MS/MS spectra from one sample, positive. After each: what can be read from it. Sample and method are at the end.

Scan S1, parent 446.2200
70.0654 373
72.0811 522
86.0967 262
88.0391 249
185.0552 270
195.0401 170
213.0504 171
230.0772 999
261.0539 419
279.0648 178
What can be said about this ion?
By mass alone: 88.0391 C3H6NO2+, 86.0967 C5H12N+, 72.0811 C4H10N+, 70.0654 C4H8N+. Commonly read as 86.0967 (leucine or isoleucine immonium), 70.0654 (proline immonium), though other structures fit. Formula: undetermined. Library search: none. tR 0.9 min.

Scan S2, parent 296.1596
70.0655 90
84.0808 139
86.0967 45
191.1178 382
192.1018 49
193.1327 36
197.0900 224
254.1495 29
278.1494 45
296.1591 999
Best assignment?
Mass differences fit H2O to 278.1494. By mass alone: 86.0967 C5H12N+, 84.0808 C5H10N+, 70.0655 C4H8N+. Commonly read as 84.0808 (lysine or pipecolate immonium), 70.0655 (proline immonium), though other structures fit. Formula: undetermined. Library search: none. tR 0.9 min.

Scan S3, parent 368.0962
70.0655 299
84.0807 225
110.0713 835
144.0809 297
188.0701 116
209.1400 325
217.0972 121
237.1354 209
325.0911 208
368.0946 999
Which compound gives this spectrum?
Mass differences fit HNCO to 325.0911. By mass alone: 144.0809 C10H10N+, 110.0713 C5H8N3+, 84.0807 C5H10N+, 70.0655 C4H8N+. Commonly read as 110.0713 (histidine immonium), 84.0807 (lysine or pipecolate immonium), 70.0655 (proline immonium), though other structures fit. Formula: undetermined. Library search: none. tR 1.0 min.

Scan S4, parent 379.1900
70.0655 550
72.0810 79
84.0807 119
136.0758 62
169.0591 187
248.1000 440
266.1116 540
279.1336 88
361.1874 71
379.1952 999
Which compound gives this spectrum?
By mass alone: 136.0758 C8H10NO+, 84.0807 C5H10N+, 72.0810 C4H10N+, 70.0655 C4H8N+. Commonly read as 84.0807 (lysine or pipecolate immonium), 70.0655 (proline immonium), though other structures fit. Formula: undetermined. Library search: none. tR 1.0 min.

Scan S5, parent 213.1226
70.0654 999 C4H8N+
72.0809 186 C4H10N+
84.0444 34
86.0966 188 C5H12N+
88.0757 38
116.0706 290 C5H10NO2+ (C5H7NO lost)
130.0501 25
141.0006 39
171.0913 79
213.1229 295 C10H17N2O3+ precursor
Identity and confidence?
[M+H]+ of C10H16N2O3; a weak lead is Pro-Pro, O=C(O)C1CCCN1C(=O)C1CCCN1 or something close to it. Class: Carboxylic acids and derivatives. tR 1.0 min.
Structure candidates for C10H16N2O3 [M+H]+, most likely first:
  Pro-Pro, O=C(O)C1CCCN1C(=O)C1CCCN1 (0.58)
  something else (0.42)

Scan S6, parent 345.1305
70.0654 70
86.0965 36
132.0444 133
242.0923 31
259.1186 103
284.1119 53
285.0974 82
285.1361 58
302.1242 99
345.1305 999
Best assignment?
Likely calcium adduct ion: CaC11H26N2O6Na+. tR 1.0 min.

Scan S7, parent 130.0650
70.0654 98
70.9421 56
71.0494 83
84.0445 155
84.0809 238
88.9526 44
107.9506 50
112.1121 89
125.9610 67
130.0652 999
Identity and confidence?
Ion formula probably C9H8N+. tR 1.0 min.

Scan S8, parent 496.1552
70.0655 80 C4H8N+
86.0965 47 C5H12N+
200.8095 37
306.0964 43
324.1074 79
344.7454 41
349.1027 156
367.1130 890 C15H16N6NaO4+
476.1949 39
496.1548 999 C20H23N7NaO7+ precursor
Identity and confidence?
[M+Na]+ of C20H23N7O7; best candidate, uncertain: Folinic acid, Nc1nc(=O)c2c([nH]1)NCC(CNc1ccc(C(=O)NC(CCC(=O)O)C(=O)O)cc1)N2C=O. tR 1.0 min.
Structure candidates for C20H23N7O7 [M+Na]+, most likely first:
  Folinic acid, Nc1nc(=O)c2c([nH]1)NCC(CNc1ccc(C(=O)NC(CCC(=O)O)C(=O)O)cc1)N2C=O (0.54)
  10-Formyltetrahydrofolate, Nc1nc2c(c(=O)[nH]1)NC(CN(C=O)c1ccc(C(=O)NC(CCC(=O)O)C(=O)O)cc1)CN2 (0.15)
  CN1C(=O)c2nc(N)nc(=O)n2CC1CNc1ccc(C(=O)NC(CCC(=O)O)C(=O)O)cc1 (0.09)
  Nc1nc(O)c2c(n1)NC(CNc1ccc(C(=O)NC(CCC(=O)O)C(=O)O)cc1)CN2C=O (0.05)
  something else (0.17)

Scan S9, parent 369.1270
70.0654 161 C4H8N+
110.0714 116
120.0807 46 C8H10N+
127.0865 148 C6H11N2O+
155.0816 77 C7H11N2O2+
162.0546 71 C9H8NO2+
208.0587 45 C8H11NNaO4+
226.0685 91 C8H13NNaO5+
298.0895 641 C11H17NNaO7+ (C3H5NO lost)
369.1274 999 C14H22N2NaO8+ precursor
What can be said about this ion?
C14H22N2NaO8+; most likely C14H22N2O8 as [M+Na]+. No structure assigned. tR 1.0 min.
Structure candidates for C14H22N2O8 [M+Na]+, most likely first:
  (anNAM)-A, CC(=O)NC1C2OCC(O2)C(O)C1OC(C)C(=O)NC(C)C(=O)O (in silico) (0.17)
  something else (0.83)

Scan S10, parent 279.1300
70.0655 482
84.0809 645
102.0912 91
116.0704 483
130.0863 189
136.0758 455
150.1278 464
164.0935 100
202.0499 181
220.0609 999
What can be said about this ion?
By mass alone: 150.1278 C10H16N+, 136.0758 C8H10NO+, 130.0863 C6H12NO2+, 116.0704 C5H10NO2+, 102.0912 C5H12NO+, 84.0809 C5H10N+, 70.0655 C4H8N+. Commonly read as 136.0758 (tyrosine immonium), 84.0809 (lysine or pipecolate immonium), 70.0655 (proline immonium), though other structures fit. Formula: undetermined. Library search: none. tR 1.0 min.

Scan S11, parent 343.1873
70.0654 80 C4H8N+
130.0651 306 C9H8N+
132.0807 78 C9H10N+
153.0659 185 C7H9N2O2+
155.0815 286 C7H11N2O2+
170.0601 106 C11H8NO+
283.1553 77 C16H19N4O+ (CH4N2O lost)
284.1389 642 C16H18N3O2+ (CH5N3 lost)
326.1611 170 C17H20N5O2+ (NH3 lost)
343.1877 999 C17H23N6O2+ precursor
What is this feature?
[M+H]+ of C17H22N6O2; a weak lead is NC(N)=NCCCC1NC(=O)C(Cc2c[nH]c3ccccc23)NC1=O or something close to it. Class: Indoles and derivatives. tR 1.0 min.
Structure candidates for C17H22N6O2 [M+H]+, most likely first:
  NC(N)=NCCCC1NC(=O)C(Cc2c[nH]c3ccccc23)NC1=O (0.55)
  something else (0.45)

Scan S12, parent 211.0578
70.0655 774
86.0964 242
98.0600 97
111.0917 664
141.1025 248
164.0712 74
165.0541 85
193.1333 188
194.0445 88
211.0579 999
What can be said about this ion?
Formula: undetermined. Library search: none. tR 1.0 min.

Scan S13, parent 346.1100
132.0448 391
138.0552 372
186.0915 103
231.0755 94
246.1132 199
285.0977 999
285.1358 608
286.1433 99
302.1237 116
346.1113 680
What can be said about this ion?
By mass alone: 138.0552 C7H8NO2+. Formula: undetermined. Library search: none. tR 1.0 min.

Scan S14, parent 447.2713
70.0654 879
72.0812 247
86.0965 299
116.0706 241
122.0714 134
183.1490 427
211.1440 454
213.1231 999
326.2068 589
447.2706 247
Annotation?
By mass alone: 122.0714 C6H8N3+, 116.0706 C5H10NO2+, 86.0965 C5H12N+, 72.0812 C4H10N+, 70.0654 C4H8N+. Commonly read as 86.0965 (leucine or isoleucine immonium), 70.0654 (proline immonium), though other structures fit. Tentative formulas, best first: C22H35N6O4+ 0.08. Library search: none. tR 1.1 min.

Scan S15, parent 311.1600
70.0655 200 C4H8N+
84.0810 346 C5H10N+
86.0964 70 C5H12N+
116.0704 123 C5H10NO2+
130.0863 117 C6H12NO2+
140.0704 180 C7H10NO2+
152.0699 62 C8H10NO2+
213.1230 115 C10H17N2O3+ (C5H6O2 lost)
266.1865 62
311.1601 999 C15H23N2O5+ precursor
Annotation?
Ion formula probably C15H23N2O5+. tR 1.1 min.

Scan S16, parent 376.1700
70.0654 999 C4H8N+
72.0811 205 C4H10N+
84.0445 249 C4H6NO+
86.0966 460 C5H12N+
102.0550 459 C4H8NO2+
132.1019 206 C6H14NO2+
182.0446 287 C8H8NO4+
217.0818 486 C8H13N2O5+
239.1386 161 C12H19N2O3+
245.0768 348 C9H13N2O6+
Which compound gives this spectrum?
Ion formula probably C15H26N3O8+. A better scan would help confirm this. tR 1.1 min.

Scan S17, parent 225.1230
84.0446 386 C4H6NO+
86.0965 797 C5H12N+
95.0492 263 C6H7O+
123.0441 685 C7H7O2+
147.0912 293 C9H11N2+ (C2H6O3 lost)
155.0704 745 C8H11O3+ (C3H6N2 lost)
183.0650 999
207.1131 475 C11H15N2O2+ (H2O lost)
208.0976 262 C11H14NO3+ (NH3 lost)
225.1241 743 C11H17N2O3+ precursor
Which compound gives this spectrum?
The ion is C11H17N2O3+. tR 1.1 min.

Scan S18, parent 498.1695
130.0432 38
159.1290 36
253.1705 34 C17H21N2+
279.0904 55
298.0898 369 C11H17NNaO7+
323.1212 272 C13H20N2NaO6+
324.1203 42
351.1143 131
369.1277 482 C14H22N2NaO8+
498.1691 999 C19H29N3NaO11+ precursor
Best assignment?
Likely (anNAM)-Ae, CC(=O)NC1C2OCC(O2)C(O)C1OC(C)C(=O)NC(C)C(=O)NC(CCC(=O)O)C(=O)O or a close isomer (C19H29N3O11, [M+Na]+). A better scan would help confirm this. tR 1.1 min.
Structure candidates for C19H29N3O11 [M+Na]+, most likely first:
  (anNAM)-Ae, CC(=O)NC1C2OCC(O2)C(O)C1OC(C)C(=O)NC(C)C(=O)NC(CCC(=O)O)C(=O)O (0.79)
  something else (0.21)

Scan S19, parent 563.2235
84.0808 999 C5H10N+
128.0703 278 C6H10NO2+
130.0865 700 C6H12NO2+
223.0765 98
239.0699 242 C15H11O3+
267.0642 101 C16H11O4+
269.0808 282 C16H13O4+
293.0815 106
297.0768 105 C17H13O5+
563.2219 230 C27H35N2O11+ precursor
What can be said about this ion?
C27H35N2O11+; most likely C27H34N2O11 as [M+H]+. No structure assigned. tR 1.1 min.

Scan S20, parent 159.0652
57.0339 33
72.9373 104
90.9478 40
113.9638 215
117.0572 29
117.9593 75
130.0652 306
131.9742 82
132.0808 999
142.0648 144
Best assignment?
Ion formula probably C7H11O4+. The call may need more than this one scan. Some main peaks are unassigned, so the spectrum may be mixed. tR 1.1 min.

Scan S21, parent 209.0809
70.0654 94
107.0492 64 C7H7O+
121.0649 99 C8H9O+ (C3H4O3 lost)
123.0441 191 C7H7O2+ (C4H6O2 lost)
147.0439 82 C9H7O2+ (C2H6O2 lost)
149.0598 999 C9H9O2+ (C2H4O2 lost)
162.0549 617
163.0585 137
163.0753 334 C10H11O2+ (CH2O2 lost)
191.0700 159 C11H11O3+ (H2O lost)
What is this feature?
C11H13O4+; most likely C11H12O4 as [M+H]+. No structure assigned. tR 1.1 min.
Structure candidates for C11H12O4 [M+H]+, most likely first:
  5-(3,4-Dihydroxybenzyl)-4,5-dihydrofuran-2(3H)-one, O=C1CCC(Cc2ccc(O)c(O)c2)O1 (0.25)
  5-(3',5'-dihydroxyphenyl)-gamma-valerolactone, O=C1CCC(Cc2cc(O)cc(O)c2)O1 (0.08)
  something else (0.67)

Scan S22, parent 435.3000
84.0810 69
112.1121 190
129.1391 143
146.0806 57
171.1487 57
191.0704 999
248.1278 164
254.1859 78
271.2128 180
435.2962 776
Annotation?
By mass alone: 146.0806 C6H12NO3+, 129.1391 C7H17N2+, 112.1121 C7H14N+, 84.0810 C5H10N+. Formula: undetermined. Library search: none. tR 1.1 min.

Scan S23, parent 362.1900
74.0604 353 C3H8NO+
84.0807 190 C5H10N+
86.0964 486 C5H12N+
102.0551 190 C4H8NO2+
132.1020 319 C6H14NO2+
140.0707 382 C7H10NO2+
168.0658 274 C8H10NO3+
185.0922 195 C8H13N2O3+
203.1025 999 C8H15N2O4+
231.0976 571 C9H15N2O5+
Identity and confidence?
[M+H]+ of C15H27N3O7; a weak lead is Thr-Glu-Ile, CCC(C)C(NC(=O)C(CCC(=O)O)NC(=O)C(N)C(C)O)C(=O)O or something close to it. Class: Polypeptides. tR 1.1 min.
Structure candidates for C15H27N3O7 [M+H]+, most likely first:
  Thr-Glu-Leu, CC(C)CC(NC(=O)C(CCC(=O)O)NC(=O)C(N)C(C)O)C(=O)O (0.25)
  Thr-Glu-Ile, CCC(C)C(NC(=O)C(CCC(=O)O)NC(=O)C(N)C(C)O)C(=O)O (0.09)
  something else (0.66)

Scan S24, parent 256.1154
70.0653 27 C4H8N+
84.0808 78 C5H10N+
112.0368 143 C3H7NNaO2+
116.9666 18
126.0542 35 C6H8NO2+
167.0682 178 C7H12NaO3+ (C3H7NO2 lost)
221.0122 65
238.1043 187 C10H17NNaO4+ (H2O lost)
239.0228 295
256.1152 999 C10H19NNaO5+ precursor
What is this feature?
C10H19NNaO5+; most likely C10H19NO5 as [M+Na]+. No structure assigned. tR 1.2 min.

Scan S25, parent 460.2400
70.0653 516 C4H8N+
72.0811 999 C4H10N+
84.0445 428 C4H6NO+
86.0964 351 C5H12N+
118.0860 106 C5H12NO2+
199.0719 109 C8H11N2O4+
226.0828 393 C9H12N3O4+
244.0925 438 C9H14N3O5+
280.1290 126 C13H18N3O4+
297.1548 98
What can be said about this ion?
Ion formula probably C19H34N5O8+. The call may need more than this one scan. tR 1.2 min.

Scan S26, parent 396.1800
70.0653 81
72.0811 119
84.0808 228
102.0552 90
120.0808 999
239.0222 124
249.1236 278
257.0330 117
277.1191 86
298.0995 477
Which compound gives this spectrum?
By mass alone: 120.0808 C8H10N+, 102.0552 C4H8NO2+, 84.0808 C5H10N+, 72.0811 C4H10N+, 70.0653 C4H8N+. Commonly read as 120.0808 (phenylalanine immonium), 84.0808 (lysine or pipecolate immonium), though other structures fit. Formula: undetermined. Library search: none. tR 1.2 min.

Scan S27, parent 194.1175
58.0656 182 C3H8N+
107.0491 33 C7H7O+ (C4H9NO lost)
135.0440 640 C8H7O2+ (C3H9N lost)
136.0475 27
194.1175 999 C11H16NO2+ precursor
What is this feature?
[M]+ of C11H16NO2; a weak lead is (4-carboxyphenyl)methyl-trimethylazanium, C[N+](C)(C)Cc1ccc(C(=O)O)cc1 or something close to it. tR 1.2 min.
Structure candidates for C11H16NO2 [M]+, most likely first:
  (4-carboxyphenyl)methyl-trimethylazanium, C[N+](C)(C)Cc1ccc(C(=O)O)cc1 (0.35)
  (3-carboxyphenyl)methyl-trimethylazanium, C[N+](C)(C)Cc1cccc(C(=O)O)c1 (0.06)
  something else (0.59)

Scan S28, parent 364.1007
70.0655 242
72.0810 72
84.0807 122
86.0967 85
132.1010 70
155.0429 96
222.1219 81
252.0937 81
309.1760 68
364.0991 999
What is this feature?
Ion formula probably C21H16ClFN3+. tR 1.2 min.

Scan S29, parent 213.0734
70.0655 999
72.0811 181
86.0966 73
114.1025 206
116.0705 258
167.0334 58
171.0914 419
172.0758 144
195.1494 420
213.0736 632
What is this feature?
By mass alone: 70.0655 C4H8N+. Commonly read as 70.0655 (proline immonium), though other structures fit. Formula: undetermined. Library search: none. tR 1.2 min.

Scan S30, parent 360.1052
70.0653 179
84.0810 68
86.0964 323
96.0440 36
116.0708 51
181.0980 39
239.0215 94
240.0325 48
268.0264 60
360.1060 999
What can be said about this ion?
Tentative formulas, best first: C16H19NNaO7+ 0.74. If right, neutral C16H19NO7, [M+Na]+. Assuming C16H19NNaO7+: peaks explained: 116.0708 C5H10NO2+, 96.0440 C5H6NO+, 86.0964 C5H12N+, 84.0810 C5H10N+, 70.0653 C4H8N+. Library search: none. tR 1.2 min.

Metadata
Organism: Homo sapiens
Instrument: Q Exactive
Preparation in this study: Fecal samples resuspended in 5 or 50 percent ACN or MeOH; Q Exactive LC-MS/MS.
This injection: material: feces; extract: 5% acetonitrile
Study: Fecal characterization test dataset
